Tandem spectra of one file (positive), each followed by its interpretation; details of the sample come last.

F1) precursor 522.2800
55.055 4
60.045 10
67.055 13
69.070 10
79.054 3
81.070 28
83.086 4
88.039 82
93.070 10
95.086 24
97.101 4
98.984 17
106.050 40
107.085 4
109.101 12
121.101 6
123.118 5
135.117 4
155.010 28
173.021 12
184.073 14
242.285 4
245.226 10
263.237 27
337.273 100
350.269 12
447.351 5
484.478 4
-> A weak lead: LPS 18:2, C24H44NO9P, [M+H]+. It comes off at 5.0 min.
Peak formulas, by exact mass: 350.269 C21H36NO3+; 337.273 C21H37O3+; 263.237 C18H31O+; 245.226 C18H29+; 184.073 C5H15NO4P+; 173.021 C3H10O6P+; 155.010 C3H8O5P+; 135.117 C10H15+; 123.118 C9H15+; 121.101 C9H13+; 109.101 C8H13+; 106.050 C3H8NO3+; 98.984 H4O4P+; 97.101 C7H13+; 95.086 C7H11+; 93.070 C7H9+; 88.039 C3H6NO2+; 83.086 C6H11+; 81.070 C6H9+; 69.070 C5H9+; 67.055 C5H7+; 60.045 C2H6NO+; 55.055 C4H7+

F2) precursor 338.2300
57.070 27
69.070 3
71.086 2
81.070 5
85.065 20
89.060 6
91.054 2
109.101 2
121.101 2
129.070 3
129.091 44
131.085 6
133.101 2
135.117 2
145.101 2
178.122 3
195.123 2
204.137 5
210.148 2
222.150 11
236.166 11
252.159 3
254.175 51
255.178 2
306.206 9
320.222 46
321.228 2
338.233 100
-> Best ion formula, uncertain: C19H32NO4+. It comes off at 5.0 min.
Peak formulas, by exact mass: 338.233 precursor; 320.222 C19H30NO3+ (loss of H2O); 306.206 C18H28NO3+ (loss of CH4O); 254.175 C14H24NO3+ (loss of C5H8O); 252.159 C14H22NO3+ (loss of C5H10O); 222.150 C13H20NO2+; 210.148 C12H20NO2+; 204.137 C13H18NO+; 178.122 C11H16NO+; 133.101 C10H13+; 131.085 C10H11+; 129.091 C7H13O2+; 129.070 C10H9+; 121.101 C9H13+; 85.065 C5H9O+; 81.070 C6H9+; 69.070 C5H9+; 57.070 C4H9+

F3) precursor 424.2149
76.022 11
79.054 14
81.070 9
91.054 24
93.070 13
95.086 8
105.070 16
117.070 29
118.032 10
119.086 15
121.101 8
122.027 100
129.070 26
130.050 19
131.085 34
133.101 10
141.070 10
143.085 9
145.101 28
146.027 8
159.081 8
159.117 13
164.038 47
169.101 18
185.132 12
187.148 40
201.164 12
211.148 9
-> C22H34NO5S+; most likely C22H33NO5S as [M+H]+. No structure assigned. It comes off at 5.0 min.
Peak formulas, by exact mass: 211.148 C16H19+; 201.164 C15H21+; 187.148 C14H19+; 185.132 C14H17+; 169.101 C13H13+; 164.038 C5H10NO3S+; 159.117 C12H15+; 159.081 C11H11O+; 146.027 C5H8NO2S+; 145.101 C11H13+; 143.085 C11H11+; 141.070 C11H9+; 133.101 C10H13+; 131.085 C10H11+; 130.050 C5H8NO3+; 129.070 C10H9+; 122.027 C3H8NO2S+; 121.101 C9H13+; 119.086 C9H11+; 118.032 C4H8NOS+; 117.070 C9H9+; 105.070 C8H9+; 95.086 C7H11+; 93.070 C7H9+; 91.054 C7H7+; 81.070 C6H9+; 79.054 C6H7+; 76.022 C2H6NS+

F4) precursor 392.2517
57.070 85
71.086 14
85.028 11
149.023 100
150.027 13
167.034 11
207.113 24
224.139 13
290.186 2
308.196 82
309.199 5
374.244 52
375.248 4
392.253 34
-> C21H34N3O4+; most likely C21H33N3O4 as [M+H]+. No structure assigned. It comes off at 5.1 min.
Peak formulas, by exact mass: 392.253 precursor; 374.244 C21H32N3O3+ (loss of H2O); 308.196 C16H26N3O3+ (loss of C5H8O); 224.139 C11H18N3O2+; 207.113 C11H15N2O2+; 167.034 C8H7O4+; 149.023 C8H5O3+; 85.028 C4H5O2+; 71.086 C5H11+; 57.070 C4H9+
Candidates for C21H33N3O4 [M+H]+, with the chance of each: CC(C)(C)C(=O)Nc1cc(NC(=O)C(C)(C)C)c(O)c(NC(=O)C(C)(C)C)c1 (in silico) 0.19; none of these 0.81

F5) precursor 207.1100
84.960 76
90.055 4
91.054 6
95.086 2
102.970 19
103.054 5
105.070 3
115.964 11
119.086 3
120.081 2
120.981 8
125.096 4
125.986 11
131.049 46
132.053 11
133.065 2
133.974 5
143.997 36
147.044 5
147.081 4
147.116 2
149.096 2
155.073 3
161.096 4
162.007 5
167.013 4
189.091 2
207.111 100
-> Best ion formula, uncertain: C9H16N2NaO2+. This ion alone may not settle the call. Some main peaks are unassigned, so the spectrum may be mixed. It comes off at 5.1 min.

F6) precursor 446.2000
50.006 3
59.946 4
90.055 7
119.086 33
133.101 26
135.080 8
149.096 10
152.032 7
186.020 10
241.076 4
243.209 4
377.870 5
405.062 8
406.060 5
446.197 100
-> By mass alone: 149.096 C10H13O+, 135.080 C9H11O+, 133.101 C10H13+, 119.086 C9H11+, 90.055 C3H8NO2+. It comes off at 5.1 min.

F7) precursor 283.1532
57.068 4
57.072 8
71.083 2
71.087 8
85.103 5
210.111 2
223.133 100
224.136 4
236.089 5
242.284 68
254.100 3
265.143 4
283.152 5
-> Best ion formula, uncertain: C15H23O5+. This spectrum alone may not be enough to confirm it. It comes off at 5.1 min.
Peak formulas, by exact mass: 283.152 precursor; 223.133 C13H19O3+ (loss of C2H4O2)

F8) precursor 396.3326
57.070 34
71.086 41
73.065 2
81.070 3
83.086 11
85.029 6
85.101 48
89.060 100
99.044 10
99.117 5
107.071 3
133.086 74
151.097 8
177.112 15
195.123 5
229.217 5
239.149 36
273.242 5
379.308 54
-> Tentatively 2-[2-[2-[2-(2-decoxyethoxy)ethoxy]ethoxy]ethoxy]ethanol, CCCCCCCCCCOCCOCCOCCOCCOCCO or a related isomer (C20H42O6, [M+NH4]+). Class: Organooxygen compounds. It comes off at 5.1 min.
Peak formulas, by exact mass: 239.149 C10H23O6+; 195.123 C8H19O5+; 177.112 C8H17O4+; 151.097 C6H15O4+; 133.086 C6H13O3+; 99.117 C7H15+; 99.044 C5H7O2+; 89.060 C4H9O2+; 85.101 C6H13+; 85.029 C4H5O2+; 83.086 C6H11+; 71.086 C5H11+; 57.070 C4H9+
Candidates for C20H42O6 [M+NH4]+, with the chance of each: 2-[2-[2-[2-(2-decoxyethoxy)ethoxy]ethoxy]ethoxy]ethanol, CCCCCCCCCCOCCOCCOCCOCCOCCO 0.52; CCCCC(C)CCCCOCCOCCOCCOCCOCCO 0.06; CCCCCCC(C)CCOCCOCCOCCOCCOCCO 0.05; CC(C)CCCCCCCOCCOCCOCCOCCOCCO 0.04; CCCCCC(C)CCCOCCOCCOCCOCCOCCO 0.04; none of these 0.29

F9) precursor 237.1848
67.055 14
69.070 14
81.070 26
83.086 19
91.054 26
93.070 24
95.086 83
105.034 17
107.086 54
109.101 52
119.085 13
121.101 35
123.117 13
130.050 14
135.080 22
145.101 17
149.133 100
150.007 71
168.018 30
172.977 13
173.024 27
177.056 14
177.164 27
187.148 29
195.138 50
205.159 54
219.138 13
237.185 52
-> C15H25O2+; most likely C15H24O2 as [M+H]+. No structure assigned. It comes off at 5.1 min.
Peak formulas, by exact mass: 237.185 precursor; 205.159 C14H21O+ (loss of CH4O); 195.138 C12H19O2+ (loss of C3H6); 187.148 C14H19+ (loss of CH6O2); 177.164 C13H21+ (loss of C2H4O2); 149.133 C11H17+ (loss of C4H8O2); 135.080 C9H11O+; 123.117 C9H15+; 121.101 C9H13+; 119.085 C9H11+; 109.101 C8H13+; 107.086 C8H11+; 105.034 C7H5O+; 95.086 C7H11+; 93.070 C7H9+; 91.054 C7H7+; 83.086 C6H11+; 81.070 C6H9+; 69.070 C5H9+; 67.055 C5H7+

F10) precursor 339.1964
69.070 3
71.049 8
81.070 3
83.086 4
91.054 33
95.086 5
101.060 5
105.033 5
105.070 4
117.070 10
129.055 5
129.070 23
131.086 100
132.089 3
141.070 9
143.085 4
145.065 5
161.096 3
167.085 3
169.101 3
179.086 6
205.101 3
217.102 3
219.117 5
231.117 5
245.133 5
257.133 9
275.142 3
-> C22H27O3+; most likely C22H26O3 as [M+H]+. No structure assigned. It comes off at 5.1 min.
Peak formulas, by exact mass: 257.133 C20H17+ (loss of C2H10O3); 245.133 C19H17+ (loss of C3H10O3); 219.117 C17H15+; 179.086 C14H11+; 145.065 C10H9O+; 143.085 C11H11+; 141.070 C11H9+; 131.086 C10H11+; 129.070 C10H9+; 129.055 C6H9O3+; 117.070 C9H9+; 105.070 C8H9+; 105.033 C7H5O+; 101.060 C5H9O2+; 95.086 C7H11+; 91.054 C7H7+; 71.049 C4H7O+

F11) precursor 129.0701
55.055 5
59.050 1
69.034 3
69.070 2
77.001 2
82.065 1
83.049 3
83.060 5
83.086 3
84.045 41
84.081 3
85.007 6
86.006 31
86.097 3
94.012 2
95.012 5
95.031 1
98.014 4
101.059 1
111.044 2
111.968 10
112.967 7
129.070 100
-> Best ion formula, uncertain: C10H9+. It comes off at 5.1 min.

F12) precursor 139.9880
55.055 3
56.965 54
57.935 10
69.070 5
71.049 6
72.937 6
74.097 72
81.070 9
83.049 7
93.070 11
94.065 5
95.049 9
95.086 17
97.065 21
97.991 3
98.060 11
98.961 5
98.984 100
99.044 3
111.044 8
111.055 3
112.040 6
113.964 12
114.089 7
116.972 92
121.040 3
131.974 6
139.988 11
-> Likely inorganic or metal-containing ion. This scan alone may not settle the call. It comes off at 5.1 min.

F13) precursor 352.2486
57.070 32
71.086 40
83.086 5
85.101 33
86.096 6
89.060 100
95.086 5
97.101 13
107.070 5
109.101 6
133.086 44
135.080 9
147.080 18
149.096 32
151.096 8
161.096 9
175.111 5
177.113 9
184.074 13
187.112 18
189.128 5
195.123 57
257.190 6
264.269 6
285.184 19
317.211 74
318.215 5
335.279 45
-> Best ion formula, uncertain: C20H34NO4+. It comes off at 5.2 min.
Peak formulas, by exact mass: 317.211 C20H29O3+ (loss of H2O + NH3); 285.184 C19H25O2+ (loss of CH9NO2); 264.269 C18H34N+ (loss of C2O4); 257.190 C18H25O+ (loss of C2H9NO3); 189.128 C13H17O+; 187.112 C13H15O+; 184.074 C9H12O4+•; 175.111 C12H15O+; 161.096 C11H13O+; 151.096 C6H15O4+; 149.096 C10H13O+; 147.080 C10H11O+; 135.080 C9H11O+; 109.101 C8H13+; 107.070 C4H11O3+; 97.101 C7H13+; 95.086 C7H11+; 86.096 C5H12N+; 85.101 C6H13+; 83.086 C6H11+; 71.086 C5H11+; 57.070 C4H9+

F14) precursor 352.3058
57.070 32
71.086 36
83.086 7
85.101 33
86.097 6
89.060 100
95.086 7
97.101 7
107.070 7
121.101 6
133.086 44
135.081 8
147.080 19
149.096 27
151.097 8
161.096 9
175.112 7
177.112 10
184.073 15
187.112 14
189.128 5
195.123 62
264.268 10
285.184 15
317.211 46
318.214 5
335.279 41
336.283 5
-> Tentatively 2-[2-[2-(2-decoxyethoxy)ethoxy]ethoxy]ethanol, CCCCCCCCCCOCCOCCOCCOCCO or a related isomer (C18H38O5, [M+NH4]+). Class: Organooxygen compounds. It comes off at 5.2 min.
Peak formulas, by exact mass: 335.279 C18H39O5+ (loss of NH3); 195.123 C8H19O5+; 151.097 C6H15O4+; 149.096 C10H13O+; 135.081 C9H11O+; 121.101 C9H13+; 107.070 C4H11O3+; 97.101 C7H13+; 95.086 C7H11+; 85.101 C6H13+; 83.086 C6H11+; 71.086 C5H11+; 57.070 C4H9+
Candidates for C18H38O5 [M+NH4]+, with the chance of each: 2-[2-[2-(2-decoxyethoxy)ethoxy]ethoxy]ethanol, CCCCCCCCCCOCCOCCOCCOCCO 0.20; 2-[2-[2-[2-(8-methylnonoxy)ethoxy]ethoxy]ethoxy]ethanol, CC(C)CCCCCCCOCCOCCOCCOCCO 0.07; 2-[2-[2-[2-(3-methylnonoxy)ethoxy]ethoxy]ethoxy]ethanol, CCCCCCC(C)CCOCCOCCOCCOCCO 0.05; 2-[2-[2-[2-(7-methylnonoxy)ethoxy]ethoxy]ethoxy]ethanol, CCC(C)CCCCCCOCCOCCOCCOCCO 0.03; none of these 0.65

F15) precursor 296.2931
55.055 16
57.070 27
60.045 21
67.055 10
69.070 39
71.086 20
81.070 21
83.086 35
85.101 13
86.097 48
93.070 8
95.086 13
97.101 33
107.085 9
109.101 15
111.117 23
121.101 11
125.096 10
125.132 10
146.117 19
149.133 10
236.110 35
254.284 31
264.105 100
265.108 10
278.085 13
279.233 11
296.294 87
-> Best ion formula, uncertain: C19H38NO+. This scan alone may not settle the call. It comes off at 5.2 min.
Peak formulas, by exact mass: 296.294 precursor; 254.284 C17H36N+ (loss of C2H2O); 149.133 C11H17+; 125.132 C9H17+; 125.096 C8H13O+; 121.101 C9H13+; 111.117 C8H15+; 109.101 C8H13+; 107.085 C8H11+; 97.101 C7H13+; 95.086 C7H11+; 93.070 C7H9+; 86.097 C5H12N+; 85.101 C6H13+; 83.086 C6H11+; 81.070 C6H9+; 71.086 C5H11+; 69.070 C5H9+; 67.055 C5H7+; 60.045 C2H6NO+; 57.070 C4H9+; 55.055 C4H7+

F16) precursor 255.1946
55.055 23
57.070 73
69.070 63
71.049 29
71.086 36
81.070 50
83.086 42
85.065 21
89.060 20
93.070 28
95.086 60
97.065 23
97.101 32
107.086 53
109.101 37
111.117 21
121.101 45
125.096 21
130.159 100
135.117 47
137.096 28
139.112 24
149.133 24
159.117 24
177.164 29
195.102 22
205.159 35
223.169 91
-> Ion formula C15H27O3+; adduct and structure open. It comes off at 5.2 min.
Peak formulas, by exact mass: 223.169 C14H23O2+ (loss of CH4O); 205.159 C14H21O+ (loss of CH6O2); 177.164 C13H21+ (loss of C2H6O3); 159.117 C12H15+ (loss of C3H12O3); 149.133 C11H17+; 139.112 C9H15O+; 137.096 C9H13O+; 135.117 C10H15+; 125.096 C8H13O+; 121.101 C9H13+; 111.117 C8H15+; 109.101 C8H13+; 107.086 C8H11+; 97.101 C7H13+; 97.065 C6H9O+; 95.086 C7H11+; 93.070 C7H9+; 85.065 C5H9O+; 83.086 C6H11+; 81.070 C6H9+; 71.086 C5H11+; 71.049 C4H7O+; 69.070 C5H9+; 57.070 C4H9+; 55.055 C4H7+

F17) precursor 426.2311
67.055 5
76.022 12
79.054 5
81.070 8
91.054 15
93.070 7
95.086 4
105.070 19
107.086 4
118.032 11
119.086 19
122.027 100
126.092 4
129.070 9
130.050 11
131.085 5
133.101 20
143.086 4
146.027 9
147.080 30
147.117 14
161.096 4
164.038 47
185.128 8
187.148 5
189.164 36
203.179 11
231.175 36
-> Ranked ion formulas (unconfirmed): C22H36NO5S+ (score 0.86, explains 97%). Assuming C22H36NO5S+: fragment formulas: 231.175 C16H23O+, 203.179 C15H23+, 189.164 C14H21+, 187.148 C14H19+, 164.038 C5H10NO3S+, 161.096 C11H13O+, 147.117 C11H15+, 147.080 C10H11O+, 146.027 C5H8NO2S+, 143.086 C11H11+, 133.101 C10H13+, 131.085 C10H11+, 130.050 C5H8NO3+, 129.070 C10H9+, 126.092 C7H12NO+, 122.027 C3H8NO2S+, 119.086 C9H11+, 118.032 C4H8NOS+, 107.086 C8H11+, 105.070 C8H9+, 95.086 C7H11+, 93.070 C7H9+, 91.054 C7H7+, 81.070 C6H9+, 79.054 C6H7+, 76.022 C2H6NS+, 67.055 C5H7+. It comes off at 5.2 min.

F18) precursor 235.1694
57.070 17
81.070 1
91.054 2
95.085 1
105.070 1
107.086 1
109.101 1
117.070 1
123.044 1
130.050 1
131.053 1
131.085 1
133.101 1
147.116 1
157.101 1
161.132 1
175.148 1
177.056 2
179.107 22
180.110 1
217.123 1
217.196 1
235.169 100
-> Tentatively 3,5-Ditert-butyl-4-hydroxybenzaldehyde, CC(C)(C)c1cc(C=O)cc(C(C)(C)C)c1O or a related isomer (C15H22O2, [M+H]+). It comes off at 5.2 min.
Peak formulas, by exact mass: 235.169 precursor; 179.107 C11H15O2+ (loss of C4H8); 175.148 C13H19+ (loss of C2H4O2); 161.132 C12H17+ (loss of C3H6O2); 131.085 C10H11+; 123.044 C7H7O2+; 117.070 C9H9+; 107.086 C8H11+; 95.085 C7H11+; 91.054 C7H7+; 57.070 C4H9+
Candidates for C15H22O2 [M+H]+, with the chance of each: 3,5-Ditert-butyl-4-hydroxybenzaldehyde, CC(C)(C)c1cc(C=O)cc(C(C)(C)C)c1O 0.43; 3,5-Di-tert-butylsalicylaldehyde, CC(C)(C)c1cc(C=O)c(O)c(C(C)(C)C)c1 0.06; none of these 0.51

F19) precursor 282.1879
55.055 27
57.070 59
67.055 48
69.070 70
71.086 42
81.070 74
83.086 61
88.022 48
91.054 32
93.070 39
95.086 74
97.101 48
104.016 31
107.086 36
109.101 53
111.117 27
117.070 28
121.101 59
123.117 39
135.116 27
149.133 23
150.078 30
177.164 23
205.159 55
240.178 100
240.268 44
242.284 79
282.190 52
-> Mass differences fit C2H2O to 240.178. By mass alone: 149.133 C11H17+, 135.116 C10H15+, 123.117 C9H15+, 121.101 C9H13+, 111.117 C8H15+, 109.101 C8H13+, 107.086 C8H11+, 97.101 C7H13+, 95.086 C7H11+, 93.070 C7H9+, 91.054 C7H7+, 83.086 C6H11+, 81.070 C6H9+, 71.086 C5H11+, 69.070 C5H9+, 67.055 C5H7+, 57.070 C4H9+, 55.055 C4H7+. Often a marker: 91.054 (benzyl or tropylium); isomers are possible. It comes off at 5.2 min.

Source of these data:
Organism or sample type: Homo sapiens
Mass spectrometer: Q Exactive
Material: urine
Method: C18 positive ESI, Q Exactive
Extract: methanol
Clinical group: healthy
Study: Amerindians UrbanizationGradient
MassIVE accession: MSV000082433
